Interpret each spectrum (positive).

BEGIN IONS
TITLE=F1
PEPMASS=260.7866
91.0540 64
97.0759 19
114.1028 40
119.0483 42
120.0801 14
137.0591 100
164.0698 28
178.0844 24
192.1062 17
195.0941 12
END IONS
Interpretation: Unassigned. tR 207 s.

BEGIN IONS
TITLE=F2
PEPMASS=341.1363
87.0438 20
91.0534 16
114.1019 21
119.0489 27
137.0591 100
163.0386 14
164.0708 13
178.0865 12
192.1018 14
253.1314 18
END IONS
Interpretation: Fragments with one fitting formula: 91.0534 C7H7+, 87.0438 C4H7O2+. Often a marker: 91.0534 (benzyl or tropylium); isomers are possible. tR 205 s.

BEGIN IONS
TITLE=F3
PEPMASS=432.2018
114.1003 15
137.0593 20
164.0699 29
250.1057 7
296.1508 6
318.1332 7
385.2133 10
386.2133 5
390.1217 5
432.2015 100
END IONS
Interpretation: No annotation. tR 227 s.

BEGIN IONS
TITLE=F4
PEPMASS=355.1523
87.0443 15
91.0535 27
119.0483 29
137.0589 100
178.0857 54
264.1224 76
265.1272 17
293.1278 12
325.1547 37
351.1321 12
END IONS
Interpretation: Fragments with one fitting formula: 91.0535 C7H7+, 87.0443 C4H7O2+. Often a marker: 91.0535 (benzyl or tropylium); isomers are possible. tR 218 s.

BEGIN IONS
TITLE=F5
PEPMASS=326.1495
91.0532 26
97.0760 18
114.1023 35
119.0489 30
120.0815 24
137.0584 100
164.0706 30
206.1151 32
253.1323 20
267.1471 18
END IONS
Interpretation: Fragments with one fitting formula: 97.0760 C5H9N2+, 91.0532 C7H7+. Often a marker: 91.0532 (benzyl or tropylium); isomers are possible. tR 206 s.

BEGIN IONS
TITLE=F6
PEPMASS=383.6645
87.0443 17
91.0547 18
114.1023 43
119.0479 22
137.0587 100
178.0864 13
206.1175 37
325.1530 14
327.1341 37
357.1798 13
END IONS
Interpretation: Fragments with one fitting formula: 91.0547 C7H7+, 87.0443 C4H7O2+. Often a marker: 91.0547 (benzyl or tropylium); isomers are possible. tR 227 s.

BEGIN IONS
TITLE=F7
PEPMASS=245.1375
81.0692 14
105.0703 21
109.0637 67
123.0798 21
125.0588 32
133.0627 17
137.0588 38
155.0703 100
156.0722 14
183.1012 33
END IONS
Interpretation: Ranked ion formulas (unconfirmed): C12H21O5+ 0.22. Fragments with one fitting formula: 155.0703 C8H11O3+, 105.0703 C8H9+, 81.0692 C6H9+. tR 222 s.

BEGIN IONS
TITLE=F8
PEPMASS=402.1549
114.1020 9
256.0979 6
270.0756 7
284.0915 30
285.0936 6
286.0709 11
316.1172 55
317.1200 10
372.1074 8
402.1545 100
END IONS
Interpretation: Not annotated. tR 215 s.

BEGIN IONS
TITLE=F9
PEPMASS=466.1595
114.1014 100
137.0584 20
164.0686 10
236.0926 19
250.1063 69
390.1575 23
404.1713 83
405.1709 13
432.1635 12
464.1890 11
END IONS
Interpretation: Fragments with one fitting formula: 114.1014 C5H12N3+. tR 210 s.

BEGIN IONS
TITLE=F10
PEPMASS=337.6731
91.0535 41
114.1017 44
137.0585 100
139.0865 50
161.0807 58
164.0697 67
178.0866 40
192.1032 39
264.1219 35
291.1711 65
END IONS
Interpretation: Fragments with one fitting formula: 114.1017 C5H12N3+, 91.0535 C7H7+. Often a marker: 91.0535 (benzyl or tropylium); isomers are possible. tR 227 s.

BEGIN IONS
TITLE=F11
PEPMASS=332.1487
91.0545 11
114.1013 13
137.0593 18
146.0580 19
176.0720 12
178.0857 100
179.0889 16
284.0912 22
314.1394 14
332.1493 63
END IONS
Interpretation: C18H22NO5+; most likely C18H21NO5 as [M+H]+. No structure assigned. tR 209 s.
Annotated peaks: 332.1493 = C18H22NO5+ (precursor); 284.0912 = C16H14NO4+ (C2H8O lost); 178.0857 = C10H12NO2+ (C8H10O3 lost); 91.0545 = C7H7+

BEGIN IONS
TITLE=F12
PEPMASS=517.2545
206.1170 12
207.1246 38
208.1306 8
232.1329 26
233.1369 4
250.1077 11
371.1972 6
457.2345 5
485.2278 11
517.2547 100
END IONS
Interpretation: Ranked ion formulas (unconfirmed): C27H37N2O8+ 0.12. Mass differences fit CH4O to 485.2278. tR 231 s.

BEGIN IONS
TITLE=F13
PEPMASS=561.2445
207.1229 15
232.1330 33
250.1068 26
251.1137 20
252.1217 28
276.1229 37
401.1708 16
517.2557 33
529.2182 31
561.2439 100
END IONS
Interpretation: No confident match or formula. tR 224 s.

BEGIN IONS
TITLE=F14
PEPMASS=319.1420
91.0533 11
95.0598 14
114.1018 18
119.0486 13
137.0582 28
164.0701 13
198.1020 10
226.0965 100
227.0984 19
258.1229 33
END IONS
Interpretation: Fragments with one fitting formula: 95.0598 C5H7N2+, 91.0533 C7H7+. tR 200 s.

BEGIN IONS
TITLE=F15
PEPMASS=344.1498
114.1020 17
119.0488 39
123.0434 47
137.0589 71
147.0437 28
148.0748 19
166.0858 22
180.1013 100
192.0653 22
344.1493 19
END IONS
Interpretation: C19H22NO5+; most likely C19H21NO5 as [M+H]+. No structure assigned. tR 208 s.
Annotated peaks: 344.1493 = C19H22NO5+ (precursor); 192.0653 = C10H10NO3+ (C9H12O2 lost); 180.1013 = C10H14NO2+ (C9H8O3 lost); 166.0858 = C9H12NO2+ (C10H10O3 lost); 148.0748 = C9H10NO+ (C10H12O4 lost); 147.0437 = C9H7O2+ (C10H15NO3 lost); 123.0434 = C7H7O2+; 119.0488 = C8H7O+

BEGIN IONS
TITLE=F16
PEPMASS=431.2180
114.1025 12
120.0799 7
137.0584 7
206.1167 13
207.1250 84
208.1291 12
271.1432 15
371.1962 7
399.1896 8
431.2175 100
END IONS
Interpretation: Ranked ion formulas (unconfirmed): C23H31N2O6+ 0.44. Fragments with one fitting formula: 120.0799 C8H10N+. tR 212 s.

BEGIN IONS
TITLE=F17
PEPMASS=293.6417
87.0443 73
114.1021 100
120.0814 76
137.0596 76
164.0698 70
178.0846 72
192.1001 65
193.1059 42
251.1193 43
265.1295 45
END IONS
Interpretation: Fragments with one fitting formula: 87.0443 C4H7O2+. tR 201 s.

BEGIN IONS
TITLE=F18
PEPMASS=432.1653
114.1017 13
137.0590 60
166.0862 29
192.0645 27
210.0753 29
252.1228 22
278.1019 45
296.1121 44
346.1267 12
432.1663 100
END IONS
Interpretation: Best ion formula, uncertain: C22H26NO8+. tR 199 s.
Annotated peaks: 432.1663 = C22H26NO8+ (precursor); 346.1267 = C18H20NO6+ (C4H6O2 lost); 296.1121 = C14H18NO6+ (C8H8O2 lost); 278.1019 = C14H16NO5+ (C8H10O3 lost); 252.1228 = C13H18NO4+ (C9H8O4 lost); 210.0753 = C10H12NO4+; 192.0645 = C10H10NO3+; 166.0862 = C9H12NO2+

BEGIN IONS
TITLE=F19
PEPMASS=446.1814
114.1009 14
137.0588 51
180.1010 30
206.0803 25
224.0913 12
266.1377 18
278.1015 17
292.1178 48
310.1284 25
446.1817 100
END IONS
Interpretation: Ranked ion formulas (unconfirmed): C23H28NO8+ 0.72. Assuming C23H28NO8+: assigned ions: 310.1284 C15H20NO6+, 292.1178 C15H18NO5+, 278.1015 C14H16NO5+, 266.1377 C14H20NO4+, 224.0913 C11H14NO4+, 206.0803 C11H12NO3+, 180.1010 C10H14NO2+. tR 220 s.

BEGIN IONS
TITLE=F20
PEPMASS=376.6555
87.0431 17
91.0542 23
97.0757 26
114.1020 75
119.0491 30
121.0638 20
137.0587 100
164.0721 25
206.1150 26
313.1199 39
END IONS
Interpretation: Fragments with one fitting formula: 97.0757 C5H9N2+, 91.0542 C7H7+, 87.0431 C4H7O2+. Often a marker: 91.0542 (benzyl or tropylium); isomers are possible. tR 218 s.

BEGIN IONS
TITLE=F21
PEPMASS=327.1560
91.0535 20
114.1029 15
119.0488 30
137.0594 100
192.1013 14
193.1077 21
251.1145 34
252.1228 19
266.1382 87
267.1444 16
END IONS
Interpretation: Ranked ion formulas (unconfirmed): C15H23N2O6+ 0.18. Mass differences fit C2H5NO2 to 252.1228. Fragments with one fitting formula: 91.0535 C7H7+. Often a marker: 91.0535 (benzyl or tropylium); isomers are possible. tR 204 s.

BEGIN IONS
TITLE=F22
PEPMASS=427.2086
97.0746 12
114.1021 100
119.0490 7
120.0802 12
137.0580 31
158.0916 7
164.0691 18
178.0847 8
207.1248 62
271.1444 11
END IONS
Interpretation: Fragments with one fitting formula: 120.0802 C8H10N+. tR 212 s.

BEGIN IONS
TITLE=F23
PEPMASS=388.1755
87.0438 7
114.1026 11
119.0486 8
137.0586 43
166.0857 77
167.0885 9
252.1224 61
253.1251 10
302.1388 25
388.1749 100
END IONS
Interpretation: Best ion formula, uncertain: C21H26NO6+. tR 209 s.
Annotated peaks: 388.1749 = C21H26NO6+ (precursor); 302.1388 = C17H20NO4+ (C4H6O2 lost); 252.1224 = C13H18NO4+ (C8H8O2 lost); 166.0857 = C9H12NO2+; 119.0486 = C8H7O+; 87.0438 = C4H7O2+

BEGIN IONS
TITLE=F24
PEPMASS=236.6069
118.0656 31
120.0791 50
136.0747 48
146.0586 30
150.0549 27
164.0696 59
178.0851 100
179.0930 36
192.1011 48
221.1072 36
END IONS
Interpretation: Unassigned. tR 214 s.

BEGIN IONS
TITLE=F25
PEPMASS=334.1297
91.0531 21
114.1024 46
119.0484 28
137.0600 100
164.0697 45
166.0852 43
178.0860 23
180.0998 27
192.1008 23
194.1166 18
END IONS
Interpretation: C17H20NO6+; most likely C17H19NO6 as [M+H]+. No structure assigned. tR 217 s.
Annotated peaks: 194.1166 = C11H16NO2+ (C6H4O4 lost); 192.1008 = C11H14NO2+ (C6H6O4 lost); 178.0860 = C10H12NO2+ (C7H8O4 lost); 166.0852 = C9H12NO2+ (C8H8O4 lost); 119.0484 = C8H7O+; 91.0531 = C7H7+

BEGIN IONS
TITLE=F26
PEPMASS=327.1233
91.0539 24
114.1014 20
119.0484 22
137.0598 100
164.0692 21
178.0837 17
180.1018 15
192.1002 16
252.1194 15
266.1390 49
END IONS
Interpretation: Best ion formula, uncertain: C19H19O5+. tR 203 s.

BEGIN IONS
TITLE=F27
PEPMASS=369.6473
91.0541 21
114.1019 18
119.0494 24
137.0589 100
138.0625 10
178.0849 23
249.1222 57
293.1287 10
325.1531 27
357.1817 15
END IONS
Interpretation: Fragments with one fitting formula: 91.0541 C7H7+. Often a marker: 91.0541 (benzyl or tropylium); isomers are possible. tR 223 s.

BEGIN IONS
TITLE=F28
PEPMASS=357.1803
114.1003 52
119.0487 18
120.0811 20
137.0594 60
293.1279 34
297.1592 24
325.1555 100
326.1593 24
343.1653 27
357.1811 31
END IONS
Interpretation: Best ion formula, uncertain: C20H25N2O4+. tR 210 s.
Ranked candidates for C20H24N2O4 [M+H]+: COC(=O)c1cncc(CCC(C)c2cncc(C(=O)OC)c2C)c1C, p=0.21; Scholaricine, COC(=O)C1=C2Nc3c(O)cccc3C23CCN2CC(C(C)O)C1CC23, p=0.04; something else, p=0.75
Annotated peaks: 357.1811 = C20H25N2O4+ (precursor); 343.1653 = C19H23N2O4+ (CH2 lost); 297.1592 = C18H21N2O2+ (C2H4O2 lost); 293.1279 = C18H17N2O2+ (C2H8O2 lost); 120.0811 = C8H10N+; 119.0487 = C8H7O+

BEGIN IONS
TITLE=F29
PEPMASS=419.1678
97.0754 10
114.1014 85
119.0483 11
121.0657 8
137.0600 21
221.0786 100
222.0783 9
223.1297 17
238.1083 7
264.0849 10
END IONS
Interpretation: Fragments with one fitting formula: 114.1014 C5H12N3+, 97.0754 C5H9N2+. tR 214 s.

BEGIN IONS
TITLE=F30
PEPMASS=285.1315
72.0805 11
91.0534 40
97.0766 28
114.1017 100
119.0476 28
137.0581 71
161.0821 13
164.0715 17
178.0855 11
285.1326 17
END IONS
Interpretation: Fragments with one fitting formula: 114.1017 C5H12N3+, 97.0766 C5H9N2+, 91.0534 C7H7+, 72.0805 C4H10N+. Often a marker: 91.0534 (benzyl or tropylium); isomers are possible. tR 222 s.

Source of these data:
Source given for the study: food metagenome
Instrument: maXis
Run details: food source: plant; material: tomato cherry tomato sauce; extract: ethanol-water (19:1); method: C18 reverse phase, positive ESI, maXis Impact HD
Project: GFOP - Food - Italy - Italy plate2
Keywords: food, Italy
